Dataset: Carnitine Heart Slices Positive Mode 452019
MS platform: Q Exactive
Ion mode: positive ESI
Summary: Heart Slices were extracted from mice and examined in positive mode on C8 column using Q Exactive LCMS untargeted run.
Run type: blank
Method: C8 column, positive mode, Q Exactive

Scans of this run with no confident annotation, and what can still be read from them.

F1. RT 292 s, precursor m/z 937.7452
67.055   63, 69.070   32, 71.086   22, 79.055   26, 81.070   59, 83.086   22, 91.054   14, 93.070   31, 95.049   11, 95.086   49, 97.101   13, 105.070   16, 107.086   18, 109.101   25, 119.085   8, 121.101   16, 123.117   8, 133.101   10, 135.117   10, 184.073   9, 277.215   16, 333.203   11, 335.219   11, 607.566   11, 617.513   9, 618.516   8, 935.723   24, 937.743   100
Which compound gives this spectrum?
Low-mass fragments fit 135.117 C10H15+, 133.101 C10H13+, 123.117 C9H15+, 121.101 C9H13+, 119.085 C9H11+, 109.101 C8H13+, 107.086 C8H11+, 105.070 C8H9+, 97.101 C7H13+, 95.086 C7H11+, 95.049 C6H7O+, 93.070 C7H9+, 91.054 C7H7+, 83.086 C6H11+, 81.070 C6H9+, 79.055 C6H7+, 71.086 C5H11+, 69.070 C5H9+, 67.055 C5H7+. Often a marker: 91.054 (benzyl or tropylium); isomers are possible. No formula scored well. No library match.

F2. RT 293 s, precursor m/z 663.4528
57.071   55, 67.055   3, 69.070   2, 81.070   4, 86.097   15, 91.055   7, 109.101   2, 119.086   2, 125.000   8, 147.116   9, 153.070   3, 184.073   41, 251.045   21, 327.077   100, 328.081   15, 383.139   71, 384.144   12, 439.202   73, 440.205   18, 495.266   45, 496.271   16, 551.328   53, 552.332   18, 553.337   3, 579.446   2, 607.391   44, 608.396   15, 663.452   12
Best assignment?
Precursor loses C4H8 to 607.391. Low-mass fragments fit 91.055 C7H7+, 86.097 C5H12N+, 57.071 C4H9+. No formula scored well. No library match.

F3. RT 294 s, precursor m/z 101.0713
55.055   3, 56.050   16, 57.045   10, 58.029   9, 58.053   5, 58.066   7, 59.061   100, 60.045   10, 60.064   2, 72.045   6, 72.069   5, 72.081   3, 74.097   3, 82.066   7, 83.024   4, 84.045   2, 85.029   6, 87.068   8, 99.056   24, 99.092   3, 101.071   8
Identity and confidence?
C4H9N2O+; most likely C4H8N2O as [M+H]+. No structure assigned. Estimated probability 0.82.
Assigned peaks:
  m/z 56.050 C3H6N+
  m/z 57.045 C2H5N2+
  m/z 58.029 C2H4NO+
  m/z 58.066 C3H8N+
  m/z 59.061 C2H7N2+
  m/z 60.045 C2H6NO+
  m/z 72.045 C3H6NO+
  m/z 101.071 precursor

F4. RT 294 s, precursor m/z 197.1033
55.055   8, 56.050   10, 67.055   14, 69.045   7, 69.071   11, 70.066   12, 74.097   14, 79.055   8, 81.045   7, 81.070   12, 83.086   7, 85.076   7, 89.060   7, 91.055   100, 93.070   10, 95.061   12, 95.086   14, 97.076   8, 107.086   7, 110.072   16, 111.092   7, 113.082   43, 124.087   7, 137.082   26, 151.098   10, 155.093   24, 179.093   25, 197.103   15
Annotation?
Ion formula C8H13N4O2+; adduct and structure open. This scan alone may not settle the call. Estimated probability 0.97.
Assigned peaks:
  m/z 55.055 C4H7+
  m/z 56.050 C3H6N+
  m/z 67.055 C5H7+
  m/z 69.045 C3H5N2+
  m/z 69.071 C5H9+
  m/z 70.066 C4H8N+
  m/z 79.055 C6H7+
  m/z 81.045 C4H5N2+
  m/z 81.070 C6H9+
  m/z 83.086 C6H11+
  m/z 85.076 C4H9N2+
  m/z 95.061 C5H7N2+
  m/z 97.076 C5H9N2+
  m/z 110.072 C5H8N3+
  m/z 111.092 C6H11N2+
  m/z 113.082 C4H9N4+
  m/z 124.087 C6H10N3+
  m/z 137.082 C6H9N4+
  m/z 151.098 C7H11N4+
  m/z 155.093 C6H11N4O+
  m/z 179.093 C8H11N4O+
  m/z 197.103 precursor

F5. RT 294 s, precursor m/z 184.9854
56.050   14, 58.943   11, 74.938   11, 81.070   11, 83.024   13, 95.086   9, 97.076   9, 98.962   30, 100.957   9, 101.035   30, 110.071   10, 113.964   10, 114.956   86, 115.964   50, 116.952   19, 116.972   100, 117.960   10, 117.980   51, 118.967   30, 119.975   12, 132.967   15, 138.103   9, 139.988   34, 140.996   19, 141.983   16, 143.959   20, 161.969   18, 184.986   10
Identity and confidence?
Reads as inorganic or metal-containing ion. Estimated probability 0.80.

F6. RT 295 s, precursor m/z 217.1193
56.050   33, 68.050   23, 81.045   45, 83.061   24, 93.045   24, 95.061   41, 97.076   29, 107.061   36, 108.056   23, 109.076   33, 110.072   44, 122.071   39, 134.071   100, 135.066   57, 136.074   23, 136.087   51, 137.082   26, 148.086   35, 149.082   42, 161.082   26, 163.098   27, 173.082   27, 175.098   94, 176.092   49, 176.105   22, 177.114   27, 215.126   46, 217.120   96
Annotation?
Ion formula probably C10H13N6+. Estimated probability 0.53.
Assigned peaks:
  m/z 56.050 C3H6N+
  m/z 68.050 C4H6N+
  m/z 81.045 C4H5N2+
  m/z 83.061 C4H7N2+
  m/z 93.045 C5H5N2+
  m/z 95.061 C5H7N2+
  m/z 97.076 C5H9N2+
  m/z 107.061 C6H7N2+
  m/z 108.056 C5H6N3+
  m/z 109.076 C6H9N2+
  m/z 110.072 C5H8N3+
  m/z 122.071 C6H8N3+
  m/z 134.071 C7H8N3+
  m/z 135.066 C6H7N4+
  m/z 136.087 C7H10N3+
  m/z 137.082 C6H9N4+
  m/z 148.086 C8H10N3+
  m/z 149.082 C7H9N4+
  m/z 161.082 C8H9N4+
  m/z 163.098 C8H11N4+
  m/z 173.082 C9H9N4+
  m/z 175.098 C9H11N4+
  m/z 176.105 C9H12N4+•
  m/z 217.120 precursor

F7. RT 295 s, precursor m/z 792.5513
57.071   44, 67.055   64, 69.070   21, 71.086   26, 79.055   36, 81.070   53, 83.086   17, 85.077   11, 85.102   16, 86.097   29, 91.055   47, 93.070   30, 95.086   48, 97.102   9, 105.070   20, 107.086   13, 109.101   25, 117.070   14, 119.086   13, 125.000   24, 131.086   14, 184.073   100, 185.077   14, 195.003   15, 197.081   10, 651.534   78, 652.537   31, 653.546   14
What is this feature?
Ion formula probably C45H79NO8P+. Class: Glycerophospholipids. Estimated probability 0.85.
Assigned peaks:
  m/z 57.071 C4H9+
  m/z 67.055 C5H7+
  m/z 69.070 C5H9+
  m/z 71.086 C5H11+
  m/z 79.055 C6H7+
  m/z 81.070 C6H9+
  m/z 83.086 C6H11+
  m/z 85.102 C6H13+
  m/z 86.097 C5H12N+
  m/z 91.055 C7H7+
  m/z 93.070 C7H9+
  m/z 95.086 C7H11+
  m/z 97.102 C7H13+
  m/z 105.070 C8H9+
  m/z 107.086 C8H11+
  m/z 109.101 C8H13+
  m/z 117.070 C9H9+
  m/z 119.086 C9H11+
  m/z 125.000 C2H6O4P+
  m/z 131.086 C10H11+
  m/z 184.073 C5H15NO4P+
  m/z 197.081 C10H13O4+

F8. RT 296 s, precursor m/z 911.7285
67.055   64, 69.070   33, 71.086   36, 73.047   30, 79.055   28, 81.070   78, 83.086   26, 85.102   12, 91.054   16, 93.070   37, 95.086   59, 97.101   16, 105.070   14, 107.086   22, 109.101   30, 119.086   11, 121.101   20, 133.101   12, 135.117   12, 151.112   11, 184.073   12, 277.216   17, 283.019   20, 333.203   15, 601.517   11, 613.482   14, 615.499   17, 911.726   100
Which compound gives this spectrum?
Low-mass fragments fit 135.117 C10H15+, 133.101 C10H13+, 121.101 C9H13+, 119.086 C9H11+, 109.101 C8H13+, 107.086 C8H11+, 105.070 C8H9+, 97.101 C7H13+, 95.086 C7H11+, 93.070 C7H9+, 91.054 C7H7+, 85.102 C6H13+, 83.086 C6H11+, 81.070 C6H9+, 79.055 C6H7+, 71.086 C5H11+, 69.070 C5H9+, 67.055 C5H7+. Often a marker: 91.054 (benzyl or tropylium); isomers are possible. No formula scored well. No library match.

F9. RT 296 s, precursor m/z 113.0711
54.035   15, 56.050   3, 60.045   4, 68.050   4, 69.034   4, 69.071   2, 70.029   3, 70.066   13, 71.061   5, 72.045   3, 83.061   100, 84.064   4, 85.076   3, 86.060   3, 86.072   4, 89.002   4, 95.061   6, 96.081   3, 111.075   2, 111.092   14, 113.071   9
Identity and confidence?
C5H9N2O+; most likely C5H8N2O as [M+H]+. No structure assigned. Estimated probability 0.86.
Assigned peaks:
  m/z 54.035 C3H4N+
  m/z 68.050 C4H6N+
  m/z 69.034 C4H5O+
  m/z 70.066 C4H8N+
  m/z 71.061 C3H7N2+
  m/z 83.061 C4H7N2+
  m/z 95.061 C5H7N2+
  m/z 113.071 precursor

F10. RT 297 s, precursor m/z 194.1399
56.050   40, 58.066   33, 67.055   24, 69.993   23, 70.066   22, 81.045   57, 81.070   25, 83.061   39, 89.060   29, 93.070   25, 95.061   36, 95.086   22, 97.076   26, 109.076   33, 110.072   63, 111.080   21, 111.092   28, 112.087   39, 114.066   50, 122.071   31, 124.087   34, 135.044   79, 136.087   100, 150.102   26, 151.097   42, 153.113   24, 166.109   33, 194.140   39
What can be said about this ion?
Ion formula probably C9H16N5+. Estimated probability 0.57.
Assigned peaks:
  m/z 56.050 C3H6N+
  m/z 58.066 C3H8N+
  m/z 67.055 C5H7+
  m/z 70.066 C4H8N+
  m/z 81.045 C4H5N2+
  m/z 81.070 C6H9+
  m/z 83.061 C4H7N2+
  m/z 95.061 C5H7N2+
  m/z 97.076 C5H9N2+
  m/z 109.076 C6H9N2+
  m/z 110.072 C5H8N3+
  m/z 111.092 C6H11N2+
  m/z 112.087 C5H10N3+
  m/z 122.071 C6H8N3+
  m/z 124.087 C6H10N3+
  m/z 136.087 C7H10N3+
  m/z 150.102 C8H12N3+
  m/z 151.097 C7H11N4+
  m/z 153.113 C7H13N4+
  m/z 166.109 C7H12N5+
  m/z 194.140 precursor

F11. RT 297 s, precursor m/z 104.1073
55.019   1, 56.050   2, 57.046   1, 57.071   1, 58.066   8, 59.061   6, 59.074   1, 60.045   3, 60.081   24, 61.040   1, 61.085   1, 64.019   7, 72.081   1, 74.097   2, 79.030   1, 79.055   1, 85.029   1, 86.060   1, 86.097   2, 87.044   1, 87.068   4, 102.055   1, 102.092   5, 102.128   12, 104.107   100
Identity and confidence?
Ion formula probably C5H14NO+. Estimated probability 0.76.
Assigned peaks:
  m/z 56.050 C3H6N+
  m/z 58.066 C3H8N+
  m/z 60.045 C2H6NO+
  m/z 60.081 C3H10N+
  m/z 74.097 C4H12N+
  m/z 86.097 C5H12N+
  m/z 104.107 precursor

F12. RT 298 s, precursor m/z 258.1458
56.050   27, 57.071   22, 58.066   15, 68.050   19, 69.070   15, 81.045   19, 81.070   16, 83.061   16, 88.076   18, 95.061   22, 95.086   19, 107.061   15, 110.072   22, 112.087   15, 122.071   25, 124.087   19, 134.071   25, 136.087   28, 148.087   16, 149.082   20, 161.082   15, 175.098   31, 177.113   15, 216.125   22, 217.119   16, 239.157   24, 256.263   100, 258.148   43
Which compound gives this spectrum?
Ion formula probably C12H16N7+. This ion alone may not settle the call. Estimated probability 0.69.
Assigned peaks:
  m/z 56.050 C3H6N+
  m/z 57.071 C4H9+
  m/z 58.066 C3H8N+
  m/z 68.050 C4H6N+
  m/z 69.070 C5H9+
  m/z 81.045 C4H5N2+
  m/z 81.070 C6H9+
  m/z 83.061 C4H7N2+
  m/z 95.061 C5H7N2+
  m/z 95.086 C7H11+
  m/z 107.061 C6H7N2+
  m/z 110.072 C5H8N3+
  m/z 112.087 C5H10N3+
  m/z 122.071 C6H8N3+
  m/z 124.087 C6H10N3+
  m/z 134.071 C7H8N3+
  m/z 136.087 C7H10N3+
  m/z 148.087 C8H10N3+
  m/z 149.082 C7H9N4+
  m/z 161.082 C8H9N4+
  m/z 175.098 C9H11N4+
  m/z 216.125 C11H14N5+
  m/z 217.119 C10H13N6+
  m/z 258.148 precursor

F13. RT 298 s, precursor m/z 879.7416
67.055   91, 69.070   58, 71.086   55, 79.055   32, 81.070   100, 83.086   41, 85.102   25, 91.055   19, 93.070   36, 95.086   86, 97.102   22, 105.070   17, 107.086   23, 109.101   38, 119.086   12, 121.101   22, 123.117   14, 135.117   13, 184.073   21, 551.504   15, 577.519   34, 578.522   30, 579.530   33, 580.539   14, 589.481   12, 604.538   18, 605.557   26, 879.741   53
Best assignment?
C55H100NaO6+; most likely C55H100O6 as [M+Na]+. No structure assigned. Estimated probability 0.72.
Assigned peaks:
  m/z 67.055 C5H7+
  m/z 69.070 C5H9+
  m/z 71.086 C5H11+
  m/z 79.055 C6H7+
  m/z 81.070 C6H9+
  m/z 83.086 C6H11+
  m/z 85.102 C6H13+
  m/z 91.055 C7H7+
  m/z 93.070 C7H9+
  m/z 95.086 C7H11+
  m/z 97.102 C7H13+
  m/z 105.070 C8H9+
  m/z 107.086 C8H11+
  m/z 109.101 C8H13+
  m/z 119.086 C9H11+
  m/z 121.101 C9H13+
  m/z 123.117 C9H15+
  m/z 135.117 C10H15+
  m/z 184.073 C9H12O4+•
  m/z 589.481 C35H66NaO5+
  m/z 879.741 precursor

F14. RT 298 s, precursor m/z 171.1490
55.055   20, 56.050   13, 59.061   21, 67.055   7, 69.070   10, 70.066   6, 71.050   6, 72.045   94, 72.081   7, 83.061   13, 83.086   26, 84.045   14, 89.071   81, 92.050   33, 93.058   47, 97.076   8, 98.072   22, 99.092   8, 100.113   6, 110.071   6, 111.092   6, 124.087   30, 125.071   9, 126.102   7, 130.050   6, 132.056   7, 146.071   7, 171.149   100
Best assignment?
C9H19N2O+; most likely C9H18N2O as [M+H]+. No structure assigned. Estimated probability 0.85.
Possible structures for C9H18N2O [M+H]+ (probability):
  0.34 3-Cyclohexyl-1,1-dimethylurea, CN(C)C(=O)NC1CCCCC1
  0.66 none of these
Assigned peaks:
  m/z 55.055 C4H7+
  m/z 56.050 C3H6N+
  m/z 59.061 C2H7N2+
  m/z 67.055 C5H7+
  m/z 69.070 C5H9+
  m/z 70.066 C4H8N+
  m/z 71.050 C4H7O+
  m/z 72.045 C3H6NO+
  m/z 72.081 C4H10N+
  m/z 83.061 C4H7N2+
  m/z 83.086 C6H11+
  m/z 84.045 C4H6NO+
  m/z 89.071 C3H9N2O+
  m/z 92.050 C6H6N+
  m/z 93.058 C6H7N+•
  m/z 97.076 C5H9N2+
  m/z 99.092 C5H11N2+
  m/z 100.113 C6H14N+
  m/z 111.092 C6H11N2+
  m/z 171.149 precursor

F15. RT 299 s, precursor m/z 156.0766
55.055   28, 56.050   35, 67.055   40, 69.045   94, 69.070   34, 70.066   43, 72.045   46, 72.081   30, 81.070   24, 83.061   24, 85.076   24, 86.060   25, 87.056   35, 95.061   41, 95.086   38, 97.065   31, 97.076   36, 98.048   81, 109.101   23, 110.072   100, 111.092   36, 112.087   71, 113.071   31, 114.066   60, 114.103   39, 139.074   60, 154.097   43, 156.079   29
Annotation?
C6H10N3O2+; most likely C6H9N3O2 as [M+H]+. No structure assigned. Estimated probability 0.75.
Assigned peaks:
  m/z 55.055 C4H7+
  m/z 56.050 C3H6N+
  m/z 67.055 C5H7+
  m/z 69.045 C3H5N2+
  m/z 69.070 C5H9+
  m/z 70.066 C4H8N+
  m/z 72.045 C3H6NO+
  m/z 72.081 C4H10N+
  m/z 83.061 C4H7N2+
  m/z 85.076 C4H9N2+
  m/z 86.060 C4H8NO+
  m/z 87.056 C3H7N2O+
  m/z 95.061 C5H7N2+
  m/z 97.076 C5H9N2+
  m/z 110.072 C5H8N3+
  m/z 112.087 C5H10N3+
  m/z 113.071 C5H9N2O+
  m/z 114.066 C4H8N3O+
  m/z 139.074 C6H9N3O+•

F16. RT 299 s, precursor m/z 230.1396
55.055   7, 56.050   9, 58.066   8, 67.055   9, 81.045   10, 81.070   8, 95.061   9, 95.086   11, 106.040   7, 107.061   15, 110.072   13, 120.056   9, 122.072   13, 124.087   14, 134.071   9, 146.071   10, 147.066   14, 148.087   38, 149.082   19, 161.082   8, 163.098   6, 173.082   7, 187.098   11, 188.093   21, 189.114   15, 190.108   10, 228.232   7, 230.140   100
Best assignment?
Ion formula probably C12H16N5+. This ion alone may not settle the call. Estimated probability 0.86.
Assigned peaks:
  m/z 55.055 C4H7+
  m/z 56.050 C3H6N+
  m/z 58.066 C3H8N+
  m/z 67.055 C5H7+
  m/z 81.045 C4H5N2+
  m/z 81.070 C6H9+
  m/z 95.061 C5H7N2+
  m/z 95.086 C7H11+
  m/z 106.040 C5H4N3+
  m/z 107.061 C6H7N2+
  m/z 110.072 C5H8N3+
  m/z 120.056 C6H6N3+
  m/z 122.072 C6H8N3+
  m/z 124.087 C6H10N3+
  m/z 134.071 C7H8N3+
  m/z 146.071 C8H8N3+
  m/z 147.066 C7H7N4+
  m/z 148.087 C8H10N3+
  m/z 149.082 C7H9N4+
  m/z 161.082 C8H9N4+
  m/z 163.098 C8H11N4+
  m/z 187.098 C10H11N4+
  m/z 188.093 C9H10N5+
  m/z 189.114 C10H13N4+
  m/z 230.140 precursor

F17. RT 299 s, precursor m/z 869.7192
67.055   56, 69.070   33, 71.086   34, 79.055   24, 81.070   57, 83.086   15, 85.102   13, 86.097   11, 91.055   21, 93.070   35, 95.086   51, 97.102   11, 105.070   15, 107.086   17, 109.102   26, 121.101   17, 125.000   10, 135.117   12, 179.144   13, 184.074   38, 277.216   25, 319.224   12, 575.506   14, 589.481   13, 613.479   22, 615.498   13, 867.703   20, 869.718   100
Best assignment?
Low-mass fragments fit 135.117 C10H15+, 121.101 C9H13+, 109.102 C8H13+, 107.086 C8H11+, 105.070 C8H9+, 97.102 C7H13+, 95.086 C7H11+, 93.070 C7H9+, 91.055 C7H7+, 86.097 C5H12N+, 85.102 C6H13+, 83.086 C6H11+, 81.070 C6H9+, 79.055 C6H7+, 71.086 C5H11+, 69.070 C5H9+, 67.055 C5H7+. Often a marker: 91.055 (benzyl or tropylium); isomers are possible. No formula scored well. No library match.

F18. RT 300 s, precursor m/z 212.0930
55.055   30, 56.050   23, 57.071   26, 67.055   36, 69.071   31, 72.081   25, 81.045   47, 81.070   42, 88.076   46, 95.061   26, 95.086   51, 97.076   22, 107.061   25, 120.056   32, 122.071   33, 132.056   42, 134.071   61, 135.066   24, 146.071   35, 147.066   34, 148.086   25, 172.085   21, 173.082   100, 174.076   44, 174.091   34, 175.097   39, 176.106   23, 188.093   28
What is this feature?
Low-mass fragments fit 134.071 C7H8N3+, 132.056 C7H6N3+, 122.071 C6H8N3+, 95.086 C7H11+, 95.061 C5H7N2+, 88.076 C4H10NO+, 81.070 C6H9+, 81.045 C4H5N2+, 72.081 C4H10N+, 69.071 C5H9+, 67.055 C5H7+, 57.071 C4H9+, 56.050 C3H6N+, 55.055 C4H7+. No formula scored well. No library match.

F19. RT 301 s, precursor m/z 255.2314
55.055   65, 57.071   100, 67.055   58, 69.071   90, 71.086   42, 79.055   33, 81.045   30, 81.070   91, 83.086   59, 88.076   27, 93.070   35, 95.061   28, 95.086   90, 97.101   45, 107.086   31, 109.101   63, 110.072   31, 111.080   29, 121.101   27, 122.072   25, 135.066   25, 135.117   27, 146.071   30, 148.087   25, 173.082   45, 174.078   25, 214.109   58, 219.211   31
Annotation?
C16H31O2+; most likely C16H30O2 as [M+H]+. No structure assigned. Estimated probability 0.71.
Assigned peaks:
  m/z 55.055 C4H7+
  m/z 57.071 C4H9+
  m/z 67.055 C5H7+
  m/z 69.071 C5H9+
  m/z 71.086 C5H11+
  m/z 79.055 C6H7+
  m/z 81.070 C6H9+
  m/z 83.086 C6H11+
  m/z 93.070 C7H9+
  m/z 95.086 C7H11+
  m/z 97.101 C7H13+
  m/z 107.086 C8H11+
  m/z 109.101 C8H13+
  m/z 111.080 C7H11O+
  m/z 121.101 C9H13+
  m/z 135.117 C10H15+
  m/z 219.211 C16H27+
